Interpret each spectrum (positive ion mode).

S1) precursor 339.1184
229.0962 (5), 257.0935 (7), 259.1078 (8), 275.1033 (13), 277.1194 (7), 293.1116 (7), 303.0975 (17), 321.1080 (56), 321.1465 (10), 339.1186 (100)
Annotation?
Likely formula C15H18N2O7 ([M+H]+, ion C15H19N2O7+). (p = 0.70). Observed at 1.3 min.
Annotated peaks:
- 229.0962: C13H13N2O2+
- 259.1078: C14H15N2O3+ (CH4O4 lost)
- 275.1033: C14H15N2O4+ (CH2O2 + H2O lost)
- 303.0975: C15H15N2O5+ (2 H2O lost)
- 321.1080: C15H17N2O6+ (H2O lost)
- 339.1186: precursor

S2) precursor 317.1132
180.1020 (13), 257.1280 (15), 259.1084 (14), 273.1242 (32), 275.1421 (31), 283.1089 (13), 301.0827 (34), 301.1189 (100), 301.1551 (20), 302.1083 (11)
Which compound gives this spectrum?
Best ion formula, uncertain: C16H17N2O5+. Observed at 2.3 min.

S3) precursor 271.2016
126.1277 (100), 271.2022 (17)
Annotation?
Best ion formula, uncertain: C14H27N2O3+. Likely class: Carboxylic acids and derivatives. (p = 0.57). Observed at 2.8 min.
Annotated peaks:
- 126.1277: C8H16N+
- 271.2022: precursor

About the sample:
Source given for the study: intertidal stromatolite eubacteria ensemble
Instrument: Q Exactive
Method: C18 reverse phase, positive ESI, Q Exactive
Site: S6
Extract: methanol (100%)
Setting: stromatolite barrage pool
Material: pool water (dissolved organic matter)
Dataset: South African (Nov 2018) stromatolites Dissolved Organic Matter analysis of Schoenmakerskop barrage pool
